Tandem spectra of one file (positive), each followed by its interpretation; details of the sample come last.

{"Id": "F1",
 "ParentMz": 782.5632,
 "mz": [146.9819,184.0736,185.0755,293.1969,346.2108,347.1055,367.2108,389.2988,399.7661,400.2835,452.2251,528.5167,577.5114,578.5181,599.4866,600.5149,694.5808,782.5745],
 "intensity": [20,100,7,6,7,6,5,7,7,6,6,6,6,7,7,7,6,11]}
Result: Likely formula C44H80NO8P ([M+H]+, ion C44H81NO8P+). Class: Glycerophospholipids. Estimated probability 0.81. Elutes at 11.4 min.

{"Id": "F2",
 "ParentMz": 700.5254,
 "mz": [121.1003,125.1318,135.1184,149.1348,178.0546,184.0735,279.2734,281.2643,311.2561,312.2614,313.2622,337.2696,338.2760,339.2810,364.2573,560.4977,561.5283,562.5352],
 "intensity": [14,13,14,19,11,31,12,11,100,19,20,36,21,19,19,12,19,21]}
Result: Ion formula probably C39H75NO7P+. Class: Glycerophospholipids. Estimated probability 0.89. Elutes at 13.4 min.

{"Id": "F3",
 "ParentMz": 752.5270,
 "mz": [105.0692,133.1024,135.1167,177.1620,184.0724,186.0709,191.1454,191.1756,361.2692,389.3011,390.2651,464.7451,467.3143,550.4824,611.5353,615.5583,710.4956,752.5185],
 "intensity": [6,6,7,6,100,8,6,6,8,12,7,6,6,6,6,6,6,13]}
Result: Likely formula C42H74NO8P ([M+H]+, ion C42H75NO8P+). A better scan would help confirm this. Estimated probability 0.73. Elutes at 12.4 min.

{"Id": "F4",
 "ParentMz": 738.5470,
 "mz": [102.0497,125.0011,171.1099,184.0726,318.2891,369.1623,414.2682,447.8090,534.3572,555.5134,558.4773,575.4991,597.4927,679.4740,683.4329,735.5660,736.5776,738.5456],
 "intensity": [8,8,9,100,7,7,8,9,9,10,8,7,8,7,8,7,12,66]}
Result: Tentatively the lipid PC O-34:5 (C42H76NO7P, [M+H]+). A better scan would help confirm this. Estimated probability 0.68. Elutes at 12.8 min.

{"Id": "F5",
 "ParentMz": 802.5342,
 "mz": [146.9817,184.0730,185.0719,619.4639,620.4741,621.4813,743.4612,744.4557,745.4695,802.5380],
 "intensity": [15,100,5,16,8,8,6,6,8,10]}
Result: Likely formula C46H76NO8P ([M+H]+, ion C46H77NO8P+). Class: Glycerophospholipids. Estimated probability 0.76. Elutes at 13.1 min.

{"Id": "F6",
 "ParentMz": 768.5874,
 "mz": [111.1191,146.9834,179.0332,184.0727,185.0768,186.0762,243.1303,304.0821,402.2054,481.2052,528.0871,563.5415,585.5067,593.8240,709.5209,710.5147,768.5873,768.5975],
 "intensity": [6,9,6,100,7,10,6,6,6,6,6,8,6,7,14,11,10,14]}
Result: Ion formula probably C44H83NO7P+. Class: Glycerophospholipids. Estimated probability 0.76. Elutes at 12.1 min.

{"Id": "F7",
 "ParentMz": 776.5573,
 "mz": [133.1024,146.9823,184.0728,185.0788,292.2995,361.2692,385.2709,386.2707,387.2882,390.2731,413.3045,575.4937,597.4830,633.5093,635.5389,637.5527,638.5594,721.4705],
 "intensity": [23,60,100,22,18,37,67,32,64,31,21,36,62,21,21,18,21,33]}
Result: Precursor loses C2H8NO4P to 635.5389. Ion formula probably C45H79NO7P+. Class: Glycerophospholipids. Estimated probability 0.76. Elutes at 13.5 min.

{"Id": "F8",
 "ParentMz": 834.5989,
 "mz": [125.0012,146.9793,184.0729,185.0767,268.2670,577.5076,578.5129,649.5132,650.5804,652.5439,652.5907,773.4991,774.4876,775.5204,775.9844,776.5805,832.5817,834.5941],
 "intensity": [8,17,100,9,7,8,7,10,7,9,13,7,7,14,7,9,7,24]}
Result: Likely formula C48H84NO8P ([M+H]+, ion C48H85NO8P+). Class: Glycerophospholipids. Estimated probability 0.96. Elutes at 12.5 min.

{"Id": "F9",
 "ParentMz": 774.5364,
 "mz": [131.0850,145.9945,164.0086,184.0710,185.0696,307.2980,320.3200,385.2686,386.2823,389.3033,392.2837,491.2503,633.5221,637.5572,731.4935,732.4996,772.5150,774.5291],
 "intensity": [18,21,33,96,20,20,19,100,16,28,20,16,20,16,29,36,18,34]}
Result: Precursor loses C2H8NO4P to 633.5221. Ion formula probably C45H77NO7P+. A better scan would help confirm this. Estimated probability 0.66. Elutes at 13.8 min.

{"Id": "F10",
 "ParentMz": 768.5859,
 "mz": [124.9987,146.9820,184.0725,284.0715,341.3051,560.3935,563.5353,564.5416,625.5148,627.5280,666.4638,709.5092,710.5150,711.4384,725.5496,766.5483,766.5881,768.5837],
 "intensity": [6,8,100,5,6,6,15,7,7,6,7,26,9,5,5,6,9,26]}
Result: Precursor loses C3H9N to 709.5092. Likely the lipid PC O-36:4 (C44H82NO7P, [M+H]+). Estimated probability 0.76. Elutes at 12.6 min.

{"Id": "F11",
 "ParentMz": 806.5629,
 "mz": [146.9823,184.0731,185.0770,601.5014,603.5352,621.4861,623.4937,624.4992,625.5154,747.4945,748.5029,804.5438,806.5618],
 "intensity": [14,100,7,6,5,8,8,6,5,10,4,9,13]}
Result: Likely formula C46H80NO8P ([M+H]+, ion C46H81NO8P+). Class: Glycerophospholipids. Estimated probability 0.90. Elutes at 13.7 min.

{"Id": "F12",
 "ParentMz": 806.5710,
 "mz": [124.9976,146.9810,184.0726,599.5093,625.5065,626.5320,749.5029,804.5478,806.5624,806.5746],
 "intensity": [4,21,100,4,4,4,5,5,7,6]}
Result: Likely formula C46H80NO8P ([M+H]+, ion C46H81NO8P+). Class: Glycerophospholipids. Estimated probability 0.89. Elutes at 12.5 min.

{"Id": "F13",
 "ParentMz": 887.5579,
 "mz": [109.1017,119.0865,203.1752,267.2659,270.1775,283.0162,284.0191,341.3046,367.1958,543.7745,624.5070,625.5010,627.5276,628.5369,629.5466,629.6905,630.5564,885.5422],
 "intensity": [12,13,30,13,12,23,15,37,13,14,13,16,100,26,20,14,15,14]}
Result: Tentatively the lipid PI 38:4 (C47H83O13P, [M+H]+). Estimated probability 0.59. Elutes at 11.8 min.

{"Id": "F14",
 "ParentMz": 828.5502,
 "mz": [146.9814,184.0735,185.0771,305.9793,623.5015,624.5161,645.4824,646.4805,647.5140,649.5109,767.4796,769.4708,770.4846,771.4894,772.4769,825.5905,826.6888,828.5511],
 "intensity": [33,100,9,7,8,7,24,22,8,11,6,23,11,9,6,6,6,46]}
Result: Likely formula C48H78NO8P ([M+H]+, ion C48H79NO8P+). Class: Glycerophospholipids. Estimated probability 0.88. Elutes at 13.1 min.

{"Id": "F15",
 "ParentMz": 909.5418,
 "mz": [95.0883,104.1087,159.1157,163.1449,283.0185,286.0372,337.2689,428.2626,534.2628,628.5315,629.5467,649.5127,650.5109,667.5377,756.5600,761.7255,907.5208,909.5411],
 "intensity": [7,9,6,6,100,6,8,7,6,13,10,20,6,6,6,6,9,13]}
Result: Likely formula C47H83O13P ([M+Na]+, ion C47H83NaO13P+). Class: Glycerophospholipids. Estimated probability 0.76. Elutes at 12.4 min.

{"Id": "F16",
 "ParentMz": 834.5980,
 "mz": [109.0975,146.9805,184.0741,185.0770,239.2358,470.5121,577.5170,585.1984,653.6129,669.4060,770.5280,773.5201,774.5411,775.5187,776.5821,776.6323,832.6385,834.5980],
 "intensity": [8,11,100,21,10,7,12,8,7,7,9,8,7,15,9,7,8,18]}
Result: Likely formula C48H84NO8P ([M+H]+, ion C48H85NO8P+). Class: Glycerophospholipids. Estimated probability 0.86. Elutes at 12.3 min.

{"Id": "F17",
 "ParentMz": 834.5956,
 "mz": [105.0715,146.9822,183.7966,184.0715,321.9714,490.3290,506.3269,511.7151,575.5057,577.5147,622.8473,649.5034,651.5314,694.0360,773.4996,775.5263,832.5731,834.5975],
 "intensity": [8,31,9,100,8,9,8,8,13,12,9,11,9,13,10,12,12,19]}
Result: Precursor loses C3H9N to 775.5263. Tentatively the lipid PC 40:6 (C48H84NO8P, [M+H]+). Estimated probability 0.60. Elutes at 12.0 min.

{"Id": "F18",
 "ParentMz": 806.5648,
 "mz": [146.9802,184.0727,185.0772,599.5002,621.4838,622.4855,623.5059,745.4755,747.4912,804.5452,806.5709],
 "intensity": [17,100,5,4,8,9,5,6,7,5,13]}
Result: Likely formula C46H80NO8P ([M+H]+, ion C46H81NO8P+). Class: Glycerophospholipids. Estimated probability 0.84. Elutes at 13.8 min.

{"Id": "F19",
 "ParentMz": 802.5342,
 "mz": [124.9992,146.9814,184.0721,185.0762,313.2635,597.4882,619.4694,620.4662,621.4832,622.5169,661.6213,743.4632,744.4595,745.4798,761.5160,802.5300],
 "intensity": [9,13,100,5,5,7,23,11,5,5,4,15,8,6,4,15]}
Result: Precursor loses C3H9N to 743.4632. Likely formula C46H76NO8P ([M+H]+, ion C46H77NO8P+). Class: Glycerophospholipids. Estimated probability 0.73. Elutes at 12.9 min.

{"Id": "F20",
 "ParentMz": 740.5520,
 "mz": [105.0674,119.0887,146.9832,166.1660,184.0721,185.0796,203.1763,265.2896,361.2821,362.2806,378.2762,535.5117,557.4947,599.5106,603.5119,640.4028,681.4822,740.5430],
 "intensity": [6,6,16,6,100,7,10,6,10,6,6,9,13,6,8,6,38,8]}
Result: Precursor loses C3H9N to 681.4822. Tentatively the lipid PC O-34:4 (C42H78NO7P, [M+H]+). A better scan would help confirm this. Estimated probability 0.66. Elutes at 13.7 min.

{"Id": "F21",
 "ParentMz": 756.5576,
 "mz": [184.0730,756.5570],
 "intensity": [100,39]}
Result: Likely formula C42H78NO8P ([M+H]+, ion C42H79NO8P+). Class: Glycerophospholipids. Estimated probability 0.92. Elutes at 12.4 min.

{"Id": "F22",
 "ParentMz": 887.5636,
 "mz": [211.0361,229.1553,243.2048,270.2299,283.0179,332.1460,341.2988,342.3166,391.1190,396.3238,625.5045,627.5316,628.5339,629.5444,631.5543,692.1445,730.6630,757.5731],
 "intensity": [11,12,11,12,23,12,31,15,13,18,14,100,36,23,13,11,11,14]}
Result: Likely the lipid PI 38:4 (C47H83O13P, [M+H]+). Estimated probability 0.76. Elutes at 11.9 min.

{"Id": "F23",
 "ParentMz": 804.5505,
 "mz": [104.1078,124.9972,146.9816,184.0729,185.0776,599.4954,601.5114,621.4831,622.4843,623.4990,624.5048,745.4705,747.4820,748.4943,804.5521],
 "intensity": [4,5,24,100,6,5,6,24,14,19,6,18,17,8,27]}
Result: Likely the lipid PC 38:7 (C46H78NO8P, [M+H]+). A better scan would help confirm this. Estimated probability 0.80. Elutes at 13.5 min.

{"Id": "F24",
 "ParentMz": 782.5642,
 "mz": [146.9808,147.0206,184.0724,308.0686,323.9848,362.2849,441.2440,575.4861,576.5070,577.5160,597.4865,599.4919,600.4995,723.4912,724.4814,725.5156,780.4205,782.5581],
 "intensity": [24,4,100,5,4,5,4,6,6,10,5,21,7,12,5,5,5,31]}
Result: Precursor loses C3H9N to 723.4912. Likely formula C44H80NO8P ([M+H]+, ion C44H81NO8P+). Class: Glycerophospholipids. Estimated probability 0.89. Elutes at 11.3 min.

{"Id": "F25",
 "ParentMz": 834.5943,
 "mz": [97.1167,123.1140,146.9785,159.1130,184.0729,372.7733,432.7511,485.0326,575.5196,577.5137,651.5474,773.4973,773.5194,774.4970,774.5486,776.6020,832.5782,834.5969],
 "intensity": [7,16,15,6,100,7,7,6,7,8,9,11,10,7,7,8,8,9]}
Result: Likely the lipid PC 40:6 (C48H84NO8P, [M+H]+). Estimated probability 0.76. Elutes at 12.2 min.

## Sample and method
Organism: Mus musculus
Mass spectrometer: maXis
Preparation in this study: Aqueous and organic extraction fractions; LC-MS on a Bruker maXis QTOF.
Run details: extract: aqueous
Dataset: Mouse dataset
Tags: Mouse
Accession: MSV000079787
